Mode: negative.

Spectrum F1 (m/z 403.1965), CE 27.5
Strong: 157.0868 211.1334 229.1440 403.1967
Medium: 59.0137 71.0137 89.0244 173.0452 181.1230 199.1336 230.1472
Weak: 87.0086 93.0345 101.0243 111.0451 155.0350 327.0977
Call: Small ions: 89.0244 C3H5O3-, 71.0137 C3H3O2-, 59.0137 C2H3O2-.

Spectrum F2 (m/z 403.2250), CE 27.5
Strong: 59.0137 [C2H3O2-] 61.9883 64.0717 221.8038 294.2956 309.7013
Call: Tentative composition C22H31N2O5-. (p = 0.47).

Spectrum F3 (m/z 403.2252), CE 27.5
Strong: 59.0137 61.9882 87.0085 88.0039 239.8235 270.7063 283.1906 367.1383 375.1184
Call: Small ions: 87.0085 C3H3O3-, 59.0137 C2H3O2-.

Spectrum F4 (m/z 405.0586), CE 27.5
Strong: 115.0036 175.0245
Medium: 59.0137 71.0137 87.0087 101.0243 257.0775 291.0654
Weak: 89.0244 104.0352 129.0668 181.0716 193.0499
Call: Small ions: 115.0036 C4H3O4-, 101.0243 C4H5O3-, 87.0087 C3H3O3-, 71.0137 C3H3O2-, 59.0137 C2H3O2-. Formula candidates: C9H19N4O10P2- (93% of fragment height).

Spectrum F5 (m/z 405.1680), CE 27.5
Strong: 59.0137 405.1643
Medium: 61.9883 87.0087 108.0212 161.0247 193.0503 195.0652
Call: Small ions: 87.0087 C3H3O3-, 59.0137 C2H3O2-.

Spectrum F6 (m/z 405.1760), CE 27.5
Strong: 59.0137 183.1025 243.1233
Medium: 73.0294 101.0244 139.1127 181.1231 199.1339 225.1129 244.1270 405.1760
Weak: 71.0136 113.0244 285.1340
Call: C18H29O10-; most likely C18H30O10 as [M-H]-. No structure assigned.

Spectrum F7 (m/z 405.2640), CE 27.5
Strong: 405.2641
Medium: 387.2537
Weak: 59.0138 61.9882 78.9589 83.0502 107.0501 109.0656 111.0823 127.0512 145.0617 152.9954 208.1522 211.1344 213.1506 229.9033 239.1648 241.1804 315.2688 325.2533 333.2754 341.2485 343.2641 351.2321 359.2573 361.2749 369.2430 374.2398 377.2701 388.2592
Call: Ion formula C24H37O5-; adduct and structure open.

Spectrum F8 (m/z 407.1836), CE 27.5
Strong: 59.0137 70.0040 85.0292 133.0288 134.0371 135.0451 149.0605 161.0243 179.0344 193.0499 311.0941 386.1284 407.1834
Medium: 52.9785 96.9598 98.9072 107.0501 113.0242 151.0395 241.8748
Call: Small ions: 113.0242 C5H5O3-, 107.0501 C7H7O-, 85.0292 C4H5O2-, 59.0137 C2H3O2-. Often a marker: 113.0242 (hexuronic acid or hexose fragment); isomers are possible.

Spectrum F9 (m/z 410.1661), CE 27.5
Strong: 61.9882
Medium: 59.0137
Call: Small ions: 59.0137 C2H3O2-. Formula candidates: C16H28NO11- (88% of fragment height).

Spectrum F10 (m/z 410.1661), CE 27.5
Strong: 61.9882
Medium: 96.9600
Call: Tentative composition C16H28NO11-. (p = 0.55).

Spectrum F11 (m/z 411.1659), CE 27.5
Strong: 59.0137 [C2H3O2-] 71.0137 [C3H3O2-] 89.0244 [C3H5O3-] 96.9600 205.1230 [C13H17O2-] 209.1180 [C12H17O3-] 249.1130 [C14H17O4-]
Medium: 61.9883 79.9573 85.0293 [C4H5O2-] 101.0240 [C4H5O3-] 113.0243 [C5H5O3-] 119.0350 [C4H7O4-] 161.1334 [C12H17-] 179.0559 [C6H11O6-] 187.1127 [C13H15O-] 206.1262 229.1236 [C15H17O2-]
Weak: 99.0451 135.0454 210.1218 250.1156 291.1249 [C16H19O5-]
Call: Tentative composition C20H27O9-. (p = 0.86).

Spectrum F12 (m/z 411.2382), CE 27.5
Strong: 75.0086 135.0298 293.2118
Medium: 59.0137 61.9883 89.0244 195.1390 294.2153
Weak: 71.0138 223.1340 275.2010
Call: C22H35O7-; most likely C22H36O7 as [M-H]-. No structure assigned.

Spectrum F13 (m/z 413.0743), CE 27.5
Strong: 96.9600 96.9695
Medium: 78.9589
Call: Reads as inorganic or metal-containing ion. (p = 0.80).

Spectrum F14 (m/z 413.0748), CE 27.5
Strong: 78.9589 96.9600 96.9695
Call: Reads as inorganic or metal-containing ion. (p = 0.80).

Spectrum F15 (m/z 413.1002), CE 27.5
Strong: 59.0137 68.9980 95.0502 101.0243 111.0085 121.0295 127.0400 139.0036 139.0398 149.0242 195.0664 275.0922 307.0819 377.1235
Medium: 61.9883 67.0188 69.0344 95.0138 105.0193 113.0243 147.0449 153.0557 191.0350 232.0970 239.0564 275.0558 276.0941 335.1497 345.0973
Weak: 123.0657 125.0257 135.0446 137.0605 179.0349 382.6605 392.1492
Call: Neutral losses: HCl to 377.1235. Small ions: 153.0557 C8H9O3-, 127.0400 C6H7O3-, 113.0243 C5H5O3-, 111.0085 C5H3O3-, 105.0193 C3H5O4-, 101.0243 C4H5O3-, 95.0502 C6H7O-, 95.0138 C5H3O2-, 69.0344 C4H5O-, 67.0188 C4H3O-, 59.0137 C2H3O2-. Formula candidates: C12H23N4O8P2- (96% of fragment height).

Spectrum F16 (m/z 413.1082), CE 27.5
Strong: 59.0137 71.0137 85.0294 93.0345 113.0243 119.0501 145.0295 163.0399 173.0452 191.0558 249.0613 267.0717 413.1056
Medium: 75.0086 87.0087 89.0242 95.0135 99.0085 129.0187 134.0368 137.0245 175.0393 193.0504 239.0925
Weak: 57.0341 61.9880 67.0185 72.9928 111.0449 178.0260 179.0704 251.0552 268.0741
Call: Small ions: 119.0501 C8H7O-, 113.0243 C5H5O3-, 99.0085 C4H3O3-, 95.0135 C5H3O2-, 93.0345 C6H5O-, 89.0242 C3H5O3-, 87.0087 C3H3O3-, 85.0294 C4H5O2-, 75.0086 C2H3O3-, 71.0137 C3H3O2-, 59.0137 C2H3O2-. Often a marker: 113.0243 (hexuronic acid or hexose fragment), 93.0345 (phenolate); isomers are possible. Formula candidates: C12H22N4O10P- (100% of fragment height).

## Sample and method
Species named by the depositors: Osmanthus fragrans
Instrument: Q Exactive
Data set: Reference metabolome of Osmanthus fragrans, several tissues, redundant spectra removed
